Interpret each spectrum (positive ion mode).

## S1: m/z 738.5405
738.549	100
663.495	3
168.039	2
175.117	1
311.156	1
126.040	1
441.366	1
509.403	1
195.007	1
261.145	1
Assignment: Ion formula probably C40H77NNaO9+. Another ion of the same compound would help confirm this. RT 13.5 min.
Peak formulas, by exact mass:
  126.040 = C2H8NO5+
  441.366 = C28H50NaO2+
  509.403 = C27H57O8+
  738.549 = C40H77NNaO9+ precursor

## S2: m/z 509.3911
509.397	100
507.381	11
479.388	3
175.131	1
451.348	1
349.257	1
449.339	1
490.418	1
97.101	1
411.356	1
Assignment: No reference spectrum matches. Ranked ion formulas (unconfirmed): C29H53N2O5+ (score 0.12, explains 93%). Small ions: 97.101 C7H13+. RT 13.6 min.

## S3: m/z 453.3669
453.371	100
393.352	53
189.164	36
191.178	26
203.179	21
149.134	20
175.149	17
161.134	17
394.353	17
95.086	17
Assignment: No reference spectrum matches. No confident formula. Small ions: 95.086 C7H11+. RT 13.4 min.

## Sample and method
Source given for the study: eudicotyledons
Mass spectrometer: Maxis II q-TOF
Preparation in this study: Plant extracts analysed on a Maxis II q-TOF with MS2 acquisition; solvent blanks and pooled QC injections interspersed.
Project: Various plant parts
Tags: Euphorbia, LC-MS
